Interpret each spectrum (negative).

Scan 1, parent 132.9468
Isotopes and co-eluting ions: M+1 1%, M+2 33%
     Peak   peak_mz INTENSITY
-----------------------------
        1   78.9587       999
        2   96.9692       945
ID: Likely inorganic or metal-containing ion. This scan alone may not settle the call. (p = 0.72). Eluted at 64 s. Collision energy 35.

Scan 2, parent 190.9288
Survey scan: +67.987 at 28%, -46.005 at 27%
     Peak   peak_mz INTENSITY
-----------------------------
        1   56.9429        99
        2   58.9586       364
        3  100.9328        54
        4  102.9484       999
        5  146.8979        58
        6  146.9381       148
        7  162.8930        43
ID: Likely inorganic or metal-containing ion. (p = 0.80). Eluted at 51 s. Collision energy 35.

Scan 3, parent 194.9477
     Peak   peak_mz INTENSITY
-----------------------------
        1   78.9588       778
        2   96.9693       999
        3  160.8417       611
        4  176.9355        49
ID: Likely inorganic or metal-containing ion. (p = 0.80). Eluted at 64 s. Collision energy 35.

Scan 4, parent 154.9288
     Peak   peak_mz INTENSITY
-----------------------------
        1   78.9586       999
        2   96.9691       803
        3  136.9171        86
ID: Likely inorganic or metal-containing ion. (p = 0.80). Eluted at 64 s. Collision energy 35.

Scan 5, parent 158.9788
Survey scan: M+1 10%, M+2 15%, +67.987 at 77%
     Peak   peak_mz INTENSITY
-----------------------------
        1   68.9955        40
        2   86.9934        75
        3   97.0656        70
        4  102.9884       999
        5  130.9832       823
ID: Reads as magnesium adduct ion (MgC3H3O6-). (p = 0.86). Eluted at 52 s. Collision energy 35.

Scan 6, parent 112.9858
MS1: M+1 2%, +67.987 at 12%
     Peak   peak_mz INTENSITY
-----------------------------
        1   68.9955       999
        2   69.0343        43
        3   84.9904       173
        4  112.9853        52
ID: Ion C2F3O2-, likely [M-H]- of C2HF3O2; structure open. Class: Carboxylic acids and derivatives. (p = 0.88). Eluted at 57 s. Collision energy 35.
Possible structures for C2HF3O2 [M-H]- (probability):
  Trifluoroacetic acid, O=C(O)C(F)(F)F 0.52
  something else 0.48
Fragment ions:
  m/z 68.9955 CF3- loss of CO2
  m/z 84.9904 CF3O- loss of CO
  m/z 112.9853 C2F3O2- (precursor)

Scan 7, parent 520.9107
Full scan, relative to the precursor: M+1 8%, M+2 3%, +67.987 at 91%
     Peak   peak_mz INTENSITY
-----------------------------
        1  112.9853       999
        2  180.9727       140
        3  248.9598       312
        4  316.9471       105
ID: Likely inorganic or metal-containing ion. (p = 0.80). Eluted at 52 s. Collision energy 35.

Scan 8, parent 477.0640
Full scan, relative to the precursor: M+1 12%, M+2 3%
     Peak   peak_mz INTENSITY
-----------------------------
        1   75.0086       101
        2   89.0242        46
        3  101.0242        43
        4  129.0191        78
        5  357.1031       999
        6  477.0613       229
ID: No confident formula. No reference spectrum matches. Eluted at 65 s. Collision energy 35.

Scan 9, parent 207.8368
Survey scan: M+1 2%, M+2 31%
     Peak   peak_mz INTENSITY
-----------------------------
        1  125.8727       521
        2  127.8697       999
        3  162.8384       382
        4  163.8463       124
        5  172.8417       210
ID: Likely inorganic or metal-containing ion. (p = 0.80). Eluted at 66 s. Collision energy 35.

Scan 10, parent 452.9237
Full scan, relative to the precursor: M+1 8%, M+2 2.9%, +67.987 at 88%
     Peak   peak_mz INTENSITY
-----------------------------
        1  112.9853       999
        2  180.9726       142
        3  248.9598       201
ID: Likely inorganic or metal-containing ion. (p = 0.80). Eluted at 51 s. Collision energy 35.

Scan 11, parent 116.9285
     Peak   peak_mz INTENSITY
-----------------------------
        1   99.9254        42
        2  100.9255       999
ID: Likely inorganic or metal-containing ion. (p = 0.80). Eluted at 50 s. Collision energy 35.

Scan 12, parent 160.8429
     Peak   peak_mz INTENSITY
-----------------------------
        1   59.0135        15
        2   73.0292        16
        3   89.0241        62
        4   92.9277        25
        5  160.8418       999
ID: Likely inorganic or metal-containing ion. This scan alone may not settle the call. (p = 0.77). Eluted at 66 s. Collision energy 35.

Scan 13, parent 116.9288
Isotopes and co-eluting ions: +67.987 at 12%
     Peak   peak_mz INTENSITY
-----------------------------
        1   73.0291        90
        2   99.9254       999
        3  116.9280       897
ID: Likely inorganic or metal-containing ion. This scan alone may not settle the call. (p = 0.78). Eluted at 53 s. Collision energy 35.

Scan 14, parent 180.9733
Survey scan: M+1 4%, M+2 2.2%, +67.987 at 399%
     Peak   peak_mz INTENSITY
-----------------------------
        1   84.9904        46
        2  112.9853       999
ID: [M-H+HCOONa]- of C2HF3O2, probably Trifluoroacetic acid, O=C(O)C(F)(F)F. Another ion of the same compound would help confirm this. (p = 0.77). Eluted at 52 s. Collision energy 35.
Fragment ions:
  m/z 84.9904 CF3O- loss of C2HNaO3
  m/z 112.9853 C2F3O2- loss of CHNaO2

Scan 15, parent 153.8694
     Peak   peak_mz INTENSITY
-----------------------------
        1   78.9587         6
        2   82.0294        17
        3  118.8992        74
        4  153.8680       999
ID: Likely inorganic or metal-containing ion. This scan alone may not settle the call. (p = 0.78). Eluted at 66 s. Collision energy 35.

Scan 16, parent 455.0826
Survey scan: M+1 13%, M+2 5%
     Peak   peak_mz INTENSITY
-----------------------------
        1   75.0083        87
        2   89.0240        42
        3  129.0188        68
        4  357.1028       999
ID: Tentative composition C12H24O16P-. (p = 0.58). Eluted at 65 s. Collision energy 35.
Fragment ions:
  m/z 75.0083 C2H3O3-
  m/z 89.0240 C3H5O3-
  m/z 129.0188 C5H5O4-
  m/z 357.1028 C12H21O12- loss of H3PO4

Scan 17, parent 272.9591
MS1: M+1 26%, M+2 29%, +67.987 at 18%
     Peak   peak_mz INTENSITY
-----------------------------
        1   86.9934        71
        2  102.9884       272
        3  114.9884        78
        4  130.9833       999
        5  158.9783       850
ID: Likely inorganic or metal-containing ion. (p = 0.80). Eluted at 50 s. Collision energy 35.

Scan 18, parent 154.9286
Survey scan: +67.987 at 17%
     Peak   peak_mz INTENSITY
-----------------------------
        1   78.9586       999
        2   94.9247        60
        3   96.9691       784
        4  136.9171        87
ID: Likely inorganic or metal-containing ion. (p = 0.80). Eluted at 57 s. Collision energy 35.

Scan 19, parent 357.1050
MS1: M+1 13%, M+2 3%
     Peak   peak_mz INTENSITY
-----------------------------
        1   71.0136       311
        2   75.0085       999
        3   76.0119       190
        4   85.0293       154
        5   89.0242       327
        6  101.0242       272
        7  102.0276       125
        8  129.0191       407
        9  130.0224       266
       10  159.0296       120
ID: Likely Lactobionic acid, O=C(O)C(O)C(O)C(OC1OC(CO)C(O)C(O)C1O)C(O)CO or a close isomer (C12H22O12, [M-H]-). (p = 0.87). Eluted at 62 s. Collision energy 35.
Possible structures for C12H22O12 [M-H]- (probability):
  Lactobionic acid, O=C(O)C(O)C(O)C(OC1OC(CO)C(O)C(O)C1O)C(O)CO 0.23
  melibionic acid, O=C(O)C(O)C(O)C(O)C(O)COC1OC(CO)C(O)C(O)C1O 0.08
  O=C(O)C(O)C(O)C(OC1OC(O)C(CO)C(O)C1O)C(O)CO 0.04
  O=C(OC1(CO)OC(CO)C(O)C1O)C(O)C(O)C(O)C(O)CO 0.04
  O=C(O)C(O)C(O)C(O)C(CO)OC1OC(CO)C(O)C(O)C1O (in silico) 0.04
  something else 0.57
Fragment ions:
  m/z 71.0136 C3H3O2-
  m/z 75.0085 C2H3O3-
  m/z 85.0293 C4H5O2-
  m/z 89.0242 C3H5O3-
  m/z 101.0242 C4H5O3-
  m/z 129.0191 C5H5O4-
  m/z 159.0296 C6H7O5- loss of C6H14O7

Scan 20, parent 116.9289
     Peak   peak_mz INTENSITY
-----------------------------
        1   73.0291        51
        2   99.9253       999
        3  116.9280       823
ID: Likely inorganic or metal-containing ion. This scan alone may not settle the call. (p = 0.77). Eluted at 64 s. Collision energy 35.

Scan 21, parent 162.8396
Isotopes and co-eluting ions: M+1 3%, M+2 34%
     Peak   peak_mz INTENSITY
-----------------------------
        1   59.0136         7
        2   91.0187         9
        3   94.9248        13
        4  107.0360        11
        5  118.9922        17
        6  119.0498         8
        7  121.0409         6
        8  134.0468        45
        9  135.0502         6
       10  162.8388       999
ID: No confident formula. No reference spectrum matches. Eluted at 63 s. Collision energy 35.

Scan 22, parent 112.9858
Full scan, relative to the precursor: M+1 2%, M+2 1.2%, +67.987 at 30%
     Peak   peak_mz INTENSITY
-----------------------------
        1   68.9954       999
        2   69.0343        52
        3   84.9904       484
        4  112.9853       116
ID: [M-H]- of C2HF3O2, probably Trifluoroacetic acid, O=C(O)C(F)(F)F. (p = 0.75). Eluted at 54 s. Collision energy 35.
Possible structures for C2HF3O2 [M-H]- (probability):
  Trifluoroacetic acid, O=C(O)C(F)(F)F 0.75
  something else 0.25
Fragment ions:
  m/z 68.9954 CF3- loss of CO2
  m/z 84.9904 CF3O- loss of CO
  m/z 112.9853 C2F3O2- (precursor)

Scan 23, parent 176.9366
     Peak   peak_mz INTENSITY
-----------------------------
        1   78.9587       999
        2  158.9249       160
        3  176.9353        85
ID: Likely inorganic or metal-containing ion. (p = 0.80). Eluted at 65 s. Collision energy 35.

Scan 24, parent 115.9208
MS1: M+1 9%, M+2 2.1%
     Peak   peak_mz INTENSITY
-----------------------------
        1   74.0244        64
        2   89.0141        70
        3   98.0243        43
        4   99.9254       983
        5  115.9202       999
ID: Likely inorganic or metal-containing ion. This scan alone may not settle the call. (p = 0.78). Eluted at 50 s. Collision energy 35.

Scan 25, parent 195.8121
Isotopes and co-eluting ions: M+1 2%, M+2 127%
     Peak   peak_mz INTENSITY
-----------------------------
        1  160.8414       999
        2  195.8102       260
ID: Likely inorganic or metal-containing ion. (p = 0.80). Eluted at 63 s. Collision energy 35.

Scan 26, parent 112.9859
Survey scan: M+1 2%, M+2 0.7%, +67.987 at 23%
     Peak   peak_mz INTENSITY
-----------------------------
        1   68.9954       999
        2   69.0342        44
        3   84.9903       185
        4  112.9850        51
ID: Ion C2F3O2-, likely [M-H]- of C2HF3O2; structure open. (p = 0.88). Eluted at 51 s. Collision energy 35.
Possible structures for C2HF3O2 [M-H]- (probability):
  Trifluoroacetic acid, O=C(O)C(F)(F)F 0.52
  something else 0.48
Fragment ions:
  m/z 68.9954 CF3- loss of CO2
  m/z 84.9903 CF3O- loss of CO
  m/z 112.9850 C2F3O2- (precursor)

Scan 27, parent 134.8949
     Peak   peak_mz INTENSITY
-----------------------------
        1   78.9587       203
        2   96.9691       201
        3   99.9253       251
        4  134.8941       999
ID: Likely inorganic or metal-containing ion. (p = 0.80). Eluted at 59 s. Collision energy 35.

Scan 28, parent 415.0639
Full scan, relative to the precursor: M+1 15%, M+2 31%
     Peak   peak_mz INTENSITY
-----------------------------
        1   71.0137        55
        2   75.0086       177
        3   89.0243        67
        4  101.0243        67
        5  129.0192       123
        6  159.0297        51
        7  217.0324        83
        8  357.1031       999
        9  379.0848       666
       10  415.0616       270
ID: Neutral losses: HCl to 379.0848. No confident formula. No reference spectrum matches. Eluted at 65 s. Collision energy 35.

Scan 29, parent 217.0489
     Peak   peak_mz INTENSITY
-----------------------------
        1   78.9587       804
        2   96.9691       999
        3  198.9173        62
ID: Likely inorganic or metal-containing ion. (p = 0.80) The spectrum may be mixed. Eluted at 64 s. Collision energy 35.

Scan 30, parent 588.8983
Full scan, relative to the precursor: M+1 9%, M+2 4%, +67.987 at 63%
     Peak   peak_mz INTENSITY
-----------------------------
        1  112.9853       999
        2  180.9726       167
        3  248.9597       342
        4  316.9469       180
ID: Likely inorganic or metal-containing ion. (p = 0.80). Eluted at 52 s. Collision energy 35.

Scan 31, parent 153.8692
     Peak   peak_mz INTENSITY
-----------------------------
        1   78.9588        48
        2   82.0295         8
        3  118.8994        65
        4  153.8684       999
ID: Likely inorganic or metal-containing ion. This scan alone may not settle the call. (p = 0.78). Eluted at 60 s. Collision energy 35.

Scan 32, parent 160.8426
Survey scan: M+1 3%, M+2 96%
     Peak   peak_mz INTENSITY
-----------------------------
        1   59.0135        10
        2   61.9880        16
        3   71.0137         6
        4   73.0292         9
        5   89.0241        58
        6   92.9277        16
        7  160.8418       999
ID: Likely inorganic or metal-containing ion. This scan alone may not settle the call. (p = 0.78). Eluted at 63 s. Collision energy 35.

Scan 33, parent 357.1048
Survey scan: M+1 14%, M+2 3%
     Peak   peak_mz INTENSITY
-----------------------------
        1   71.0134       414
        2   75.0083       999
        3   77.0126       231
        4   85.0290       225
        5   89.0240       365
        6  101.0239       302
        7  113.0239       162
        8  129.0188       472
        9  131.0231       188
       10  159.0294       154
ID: Likely Lactobionic acid, O=C(O)C(O)C(O)C(OC1OC(CO)C(O)C(O)C1O)C(O)CO or a close isomer (C12H22O12, [M-H]-). (p = 0.86). Eluted at 63 s. Collision energy 35.
Possible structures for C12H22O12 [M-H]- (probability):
  Lactobionic acid, O=C(O)C(O)C(O)C(OC1OC(CO)C(O)C(O)C1O)C(O)CO 0.23
  melibionic acid, O=C(O)C(O)C(O)C(O)C(O)COC1OC(CO)C(O)C(O)C1O 0.08
  O=C(O)C(O)C(O)C(OC1OC(O)C(CO)C(O)C1O)C(O)CO 0.04
  O=C(OC1(CO)OC(CO)C(O)C1O)C(O)C(O)C(O)C(O)CO 0.04
  O=C(O)C(O)C(O)C(O)C(CO)OC1OC(CO)C(O)C(O)C1O (in silico) 0.04
  something else 0.57
Fragment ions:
  m/z 71.0134 C3H3O2-
  m/z 75.0083 C2H3O3-
  m/z 85.0290 C4H5O2-
  m/z 89.0240 C3H5O3-
  m/z 101.0239 C4H5O3-
  m/z 113.0239 C5H5O3-
  m/z 129.0188 C5H5O4-
  m/z 159.0294 C6H7O5- loss of C6H14O7

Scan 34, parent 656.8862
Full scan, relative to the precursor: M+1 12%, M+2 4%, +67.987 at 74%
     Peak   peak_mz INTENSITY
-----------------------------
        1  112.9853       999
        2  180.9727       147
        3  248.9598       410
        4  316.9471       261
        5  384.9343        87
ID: Likely inorganic or metal-containing ion. (p = 0.80). Eluted at 52 s. Collision energy 35.

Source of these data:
Organism or sample type: Homo sapiens
MS platform: Thermo Orbitrap Fusion Lumos Tribrid
Sample metadata: material: pre-infusion CD19 CAR-T cells; clinical group: leukemia; method: reversed-phase negative mode; outcome: Long term responders; sample source: CAR-T cells
Data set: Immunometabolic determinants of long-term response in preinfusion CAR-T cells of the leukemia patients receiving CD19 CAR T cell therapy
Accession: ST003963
